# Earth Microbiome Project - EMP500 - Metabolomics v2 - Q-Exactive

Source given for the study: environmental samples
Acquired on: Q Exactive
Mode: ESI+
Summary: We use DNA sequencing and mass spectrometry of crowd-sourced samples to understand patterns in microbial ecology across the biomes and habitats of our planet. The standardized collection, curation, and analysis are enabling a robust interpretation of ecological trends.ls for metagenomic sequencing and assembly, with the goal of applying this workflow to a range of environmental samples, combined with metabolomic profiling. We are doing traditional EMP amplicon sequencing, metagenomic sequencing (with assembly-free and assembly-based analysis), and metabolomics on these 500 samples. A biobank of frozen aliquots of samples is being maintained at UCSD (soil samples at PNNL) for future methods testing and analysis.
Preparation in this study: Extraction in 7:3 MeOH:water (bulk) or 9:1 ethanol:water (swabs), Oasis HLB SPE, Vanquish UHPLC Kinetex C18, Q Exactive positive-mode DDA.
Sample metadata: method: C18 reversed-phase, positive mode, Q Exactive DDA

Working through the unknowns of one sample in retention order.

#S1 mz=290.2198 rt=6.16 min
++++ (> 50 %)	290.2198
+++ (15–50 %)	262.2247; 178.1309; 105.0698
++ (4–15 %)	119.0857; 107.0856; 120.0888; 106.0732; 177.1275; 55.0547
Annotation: Losses from the precursor: CO to 262.2247. Tentative composition C19H29O2+. What was isolated is the M+1 isotope of that ion.

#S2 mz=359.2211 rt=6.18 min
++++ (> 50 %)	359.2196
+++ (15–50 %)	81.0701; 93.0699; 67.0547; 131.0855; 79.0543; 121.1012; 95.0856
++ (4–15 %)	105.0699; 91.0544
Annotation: Main product ions: 105.0699 C8H9+, 95.0856 C7H11+, 93.0699 C7H9+, 81.0701 C6H9+, 79.0543 C6H7+, 67.0547 C5H7+. Tentative composition C20H32NaO4+.

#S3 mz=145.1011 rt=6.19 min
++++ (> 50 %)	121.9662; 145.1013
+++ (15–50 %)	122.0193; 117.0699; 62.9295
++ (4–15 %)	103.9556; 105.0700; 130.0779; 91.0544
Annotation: Losses from the precursor: C2H4 to 117.0699. Ion formula C11H13+; adduct and structure open. This scan alone may not settle the call. Much of the strong signal is not assigned to this ion.

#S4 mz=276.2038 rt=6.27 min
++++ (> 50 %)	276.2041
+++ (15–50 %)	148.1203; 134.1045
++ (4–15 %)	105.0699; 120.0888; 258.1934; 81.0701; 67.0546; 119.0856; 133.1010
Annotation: Losses from the precursor: H2O to 258.1934. Ion formula C18H27O2+; adduct and structure open. What was isolated is the M+1 isotope of that ion.

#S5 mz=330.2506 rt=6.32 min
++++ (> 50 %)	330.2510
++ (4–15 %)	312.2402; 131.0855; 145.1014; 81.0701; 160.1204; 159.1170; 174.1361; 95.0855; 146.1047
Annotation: Losses from the precursor: H2O to 312.2402. Ion formula C22H33O2+; adduct and structure open. What was isolated is the M+1 isotope of that ion.

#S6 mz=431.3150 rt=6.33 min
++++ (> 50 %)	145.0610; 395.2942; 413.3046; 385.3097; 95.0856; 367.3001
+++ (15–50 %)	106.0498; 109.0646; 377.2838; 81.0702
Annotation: Losses from the precursor: H2O to 413.3046, 2 H2O to 395.2942, CH2O2 to 385.3097, CH2O2 + H2O to 367.3001. Ion formula C27H43O4+; adduct and structure open. Likely class: Steroids and steroid derivatives. This scan alone may not settle the call.

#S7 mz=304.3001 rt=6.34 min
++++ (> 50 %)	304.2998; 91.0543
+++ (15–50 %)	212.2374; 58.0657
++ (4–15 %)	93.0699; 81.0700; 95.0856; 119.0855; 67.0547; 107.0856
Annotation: Ion formula C21H38N+; adduct and structure open. This scan alone may not settle the call.
Ranked candidates: Benzododecinium, CCCCCCCCCCCC[N+](C)(C)Cc1ccccc1 as [M]+ 25%; 3-benzyl-2-methyl-2-tridecanamine, CCCCCCCCCCC(Cc1ccccc1)C(C)(C)N as [M+H]+ 3%; none of these 72%

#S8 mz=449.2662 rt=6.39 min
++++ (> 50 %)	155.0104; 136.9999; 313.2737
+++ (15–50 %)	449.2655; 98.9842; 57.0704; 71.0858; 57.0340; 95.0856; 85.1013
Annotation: By mass alone: 95.0856 C7H11+, 85.1013 C6H13+, 71.0858 C5H11+, 57.0704 C4H9+, 57.0340 C3H5O+. Formula candidates: C22H42O7P+ (score 0.40, explains 100%).

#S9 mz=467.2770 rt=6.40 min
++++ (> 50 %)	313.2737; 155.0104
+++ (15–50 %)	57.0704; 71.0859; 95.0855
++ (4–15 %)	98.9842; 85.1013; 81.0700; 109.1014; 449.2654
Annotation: Assigned ions: 313.2737 C19H37O3+, 155.0104 C3H8O5P+, 71.0859 C5H11+, 57.0704 C4H9+. Tentative composition C22H44O8P+. Likely class: Glycerophospholipids.

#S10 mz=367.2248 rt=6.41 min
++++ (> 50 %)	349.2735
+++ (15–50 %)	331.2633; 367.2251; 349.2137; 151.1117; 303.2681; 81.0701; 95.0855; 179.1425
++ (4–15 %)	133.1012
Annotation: Losses from the precursor: H2O to 349.2137. Ion formula C22H32NaO3+; adduct and structure open. Another ion of the same compound would help confirm this.

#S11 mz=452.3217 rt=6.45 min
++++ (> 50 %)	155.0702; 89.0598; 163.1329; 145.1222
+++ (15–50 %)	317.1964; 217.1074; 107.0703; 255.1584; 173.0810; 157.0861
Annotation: Main product ions: 155.0702 C8H11O3+, 89.0598 C4H9O2+. Likely Bis[2-(2-butoxyethoxy)ethyl] hexandioate, CCCCOCCOCCOC(=O)CCCCC(=O)OCCOCCOCCCC (C22H42O8, [M+NH4]+).
Ranked candidates for C22H42O8 [M+NH4]+: Bis[2-(2-butoxyethoxy)ethyl] hexandioate, CCCCOCCOCCOC(=O)CCCCC(=O)OCCOCCOCCCC 71%; bis[2-(2-butoxyethoxy)ethyl] 2-propylpropanedioate, CCCCOCCOCCOC(=O)C(CCC)C(=O)OCCOCCOCCCC 3%; none of these 26%

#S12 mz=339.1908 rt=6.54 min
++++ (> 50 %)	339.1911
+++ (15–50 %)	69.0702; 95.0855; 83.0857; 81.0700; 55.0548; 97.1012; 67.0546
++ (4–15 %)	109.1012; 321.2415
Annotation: By mass alone: 109.1012 C8H13+, 97.1012 C7H13+, 95.0855 C7H11+, 83.0857 C6H11+, 81.0700 C6H9+, 69.0702 C5H9+, 67.0546 C5H7+, 55.0548 C4H7+. Formula candidates: C17H27N2O5+ (score 0.17, explains 95%).

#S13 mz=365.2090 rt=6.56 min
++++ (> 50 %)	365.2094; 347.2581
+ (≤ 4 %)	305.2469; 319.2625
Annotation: Tentative composition C22H30NaO3+. Another ion of the same compound would help confirm this.

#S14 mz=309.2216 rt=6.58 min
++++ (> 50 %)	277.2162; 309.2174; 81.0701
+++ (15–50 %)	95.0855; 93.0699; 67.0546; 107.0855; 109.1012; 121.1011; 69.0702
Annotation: By mass alone: 109.1012 C8H13+, 107.0855 C8H11+, 95.0855 C7H11+, 93.0699 C7H9+, 81.0701 C6H9+, 69.0702 C5H9+, 67.0546 C5H7+.

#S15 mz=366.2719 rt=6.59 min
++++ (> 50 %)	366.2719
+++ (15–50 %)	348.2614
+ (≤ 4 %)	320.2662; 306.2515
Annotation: Losses from the precursor: H2O to 348.2614. Tentative composition C22H37O4+. What was isolated is the M+1 isotope of that ion.

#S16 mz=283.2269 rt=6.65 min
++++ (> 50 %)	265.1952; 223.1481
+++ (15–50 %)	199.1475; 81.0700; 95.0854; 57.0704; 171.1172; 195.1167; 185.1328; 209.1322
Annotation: Main product ions: 199.1475 C15H19+, 95.0854 C7H11+, 81.0700 C6H9+. Ion formula C17H31O3+; adduct and structure open.

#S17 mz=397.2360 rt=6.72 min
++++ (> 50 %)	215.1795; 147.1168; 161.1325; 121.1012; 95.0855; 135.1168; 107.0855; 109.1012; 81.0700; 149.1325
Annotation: By mass alone: 161.1325 C12H17+, 149.1325 C11H17+, 109.1012 C8H13+, 107.0855 C8H11+, 95.0855 C7H11+, 81.0700 C6H9+. Formula candidates: C18H38O7P+ (score 0.32, explains 96%).

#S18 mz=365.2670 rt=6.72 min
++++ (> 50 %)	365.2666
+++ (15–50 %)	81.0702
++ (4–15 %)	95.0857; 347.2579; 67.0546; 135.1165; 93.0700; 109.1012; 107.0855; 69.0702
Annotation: By mass alone: 109.1012 C8H13+, 107.0855 C8H11+, 95.0857 C7H11+, 93.0700 C7H9+, 81.0702 C6H9+, 69.0702 C5H9+, 67.0546 C5H7+.

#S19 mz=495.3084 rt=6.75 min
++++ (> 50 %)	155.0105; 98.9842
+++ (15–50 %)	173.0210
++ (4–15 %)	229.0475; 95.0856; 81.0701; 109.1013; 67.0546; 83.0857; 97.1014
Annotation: Peaks explained: 229.0475 C6H14O7P+, 173.0210 C3H10O6P+, 155.0105 C3H8O5P+, 98.9842 H4O4P+. C24H48O8P+; most likely C24H47O8P as [M+H]+. No structure assigned. Likely class: Glycerophospholipids.

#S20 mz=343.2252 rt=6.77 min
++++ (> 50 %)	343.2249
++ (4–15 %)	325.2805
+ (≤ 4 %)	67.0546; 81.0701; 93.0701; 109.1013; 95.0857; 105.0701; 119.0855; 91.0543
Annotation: By mass alone: 119.0855 C9H11+, 109.1013 C8H13+, 105.0701 C8H9+, 95.0857 C7H11+, 93.0701 C7H9+, 91.0543 C7H7+, 81.0701 C6H9+, 67.0546 C5H7+.

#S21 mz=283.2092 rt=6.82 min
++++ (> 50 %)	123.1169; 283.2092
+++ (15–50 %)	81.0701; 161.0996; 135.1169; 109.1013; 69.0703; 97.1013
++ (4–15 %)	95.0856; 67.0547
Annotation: Assigned ions: 123.1169 C9H15+, 81.0701 C6H9+. Tentative composition C17H31OS+.

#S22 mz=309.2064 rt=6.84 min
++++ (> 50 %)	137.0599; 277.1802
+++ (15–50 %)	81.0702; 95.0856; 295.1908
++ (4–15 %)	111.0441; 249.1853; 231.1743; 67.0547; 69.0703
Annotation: Losses from the precursor: CH4O to 277.1802, C2H4O2 to 249.1853. C18H29O4+; most likely C18H28O4 as [M+H]+. No structure assigned.

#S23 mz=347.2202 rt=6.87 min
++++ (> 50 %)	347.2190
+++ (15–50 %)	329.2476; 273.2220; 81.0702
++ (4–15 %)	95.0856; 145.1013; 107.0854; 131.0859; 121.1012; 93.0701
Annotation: C19H32NaO4+; most likely C19H32O4 as [M+Na]+. No structure assigned. This scan alone may not settle the call.

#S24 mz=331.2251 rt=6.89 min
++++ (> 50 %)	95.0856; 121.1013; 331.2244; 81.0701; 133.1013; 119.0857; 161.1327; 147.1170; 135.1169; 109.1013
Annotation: Tentative composition C19H32NaO3+. Another ion of the same compound would help confirm this.

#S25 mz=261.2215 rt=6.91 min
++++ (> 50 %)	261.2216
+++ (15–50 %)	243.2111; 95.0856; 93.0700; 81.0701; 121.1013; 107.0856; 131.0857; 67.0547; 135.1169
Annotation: Losses from the precursor: H2O to 243.2111. Fragments: 243.2111 C18H27+, 107.0856 C8H11+, 95.0856 C7H11+, 93.0700 C7H9+, 81.0701 C6H9+, 67.0547 C5H7+. A weak lead: FA 18:3, C18H30O2, [M+H-H2O]+.

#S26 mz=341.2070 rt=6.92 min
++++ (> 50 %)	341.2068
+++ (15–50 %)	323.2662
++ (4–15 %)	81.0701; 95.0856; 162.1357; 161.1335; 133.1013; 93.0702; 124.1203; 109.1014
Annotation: By mass alone: 109.1014 C8H13+, 95.0856 C7H11+, 93.0702 C7H9+, 81.0701 C6H9+.

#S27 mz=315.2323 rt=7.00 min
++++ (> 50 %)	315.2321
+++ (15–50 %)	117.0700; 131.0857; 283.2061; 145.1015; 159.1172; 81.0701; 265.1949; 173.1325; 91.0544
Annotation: Losses from the precursor: CH4O to 283.2061. Peaks explained: 283.2061 C20H27O+, 265.1949 C20H25+, 117.0700 C9H9+, 81.0701 C6H9+. A weak lead: FA 20:5;O methyl ester, C21H32O3, [M+H-H2O]+.

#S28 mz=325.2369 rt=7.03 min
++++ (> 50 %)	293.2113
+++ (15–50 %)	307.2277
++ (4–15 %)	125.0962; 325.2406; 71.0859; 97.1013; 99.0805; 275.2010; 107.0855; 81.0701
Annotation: Losses from the precursor: CH4O to 293.2113. A weak lead: FA 18:3;O2 methyl ester, C19H32O4, [M+H]+.

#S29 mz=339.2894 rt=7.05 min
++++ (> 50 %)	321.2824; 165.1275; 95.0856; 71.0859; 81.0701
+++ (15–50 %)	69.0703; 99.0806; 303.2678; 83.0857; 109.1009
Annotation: Losses from the precursor: 2 H2O to 303.2678. Ion formula C21H39O3+; adduct and structure open.

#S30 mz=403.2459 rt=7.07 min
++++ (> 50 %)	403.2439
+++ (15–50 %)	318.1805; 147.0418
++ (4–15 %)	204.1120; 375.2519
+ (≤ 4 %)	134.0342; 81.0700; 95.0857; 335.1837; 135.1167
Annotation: Losses from the precursor: CO to 375.2519. Tentative composition C22H36NaO5+. Another ion of the same compound would help confirm this.

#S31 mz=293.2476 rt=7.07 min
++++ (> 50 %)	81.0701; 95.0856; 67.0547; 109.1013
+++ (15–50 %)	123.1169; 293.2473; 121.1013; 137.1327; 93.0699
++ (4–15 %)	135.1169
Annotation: A weak lead: FA 18:3 methyl ester, C19H32O2, [M+H]+.

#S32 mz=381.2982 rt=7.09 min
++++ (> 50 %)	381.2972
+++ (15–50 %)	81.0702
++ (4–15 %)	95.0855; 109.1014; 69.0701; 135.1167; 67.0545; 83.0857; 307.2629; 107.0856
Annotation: By mass alone: 109.1014 C8H13+, 107.0856 C8H11+, 95.0855 C7H11+, 83.0857 C6H11+, 81.0702 C6H9+, 69.0701 C5H9+, 67.0545 C5H7+.

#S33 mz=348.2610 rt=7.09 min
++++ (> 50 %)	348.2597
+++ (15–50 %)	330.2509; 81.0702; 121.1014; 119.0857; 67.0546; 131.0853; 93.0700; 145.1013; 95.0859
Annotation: Losses from the precursor: H2O to 330.2509. Tentative composition C22H35O3+. What was isolated is the M+1 isotope of that ion.

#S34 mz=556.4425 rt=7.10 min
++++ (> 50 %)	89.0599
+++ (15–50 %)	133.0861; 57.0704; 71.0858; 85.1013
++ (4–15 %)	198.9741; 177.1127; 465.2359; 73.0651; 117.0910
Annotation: Assigned ions: 177.1127 C8H17O4+, 89.0599 C4H9O2+, 85.1013 C6H13+, 73.0651 C4H9O+, 71.0858 C5H11+, 57.0704 C4H9+. [M+NH4]+ of C28H58O9; probably Octaethylene glycol monododecyl ether, CCCCCCCCCCCCOCCOCCOCCOCCOCCOCCOCCOCCO or a near isomer. Likely class: Organooxygen compounds.
Ranked candidates for C28H58O9 [M+NH4]+: Octaethylene glycol monododecyl ether, CCCCCCCCCCCCOCCOCCOCCOCCOCCOCCOCCOCCO 74%; none of these 26%
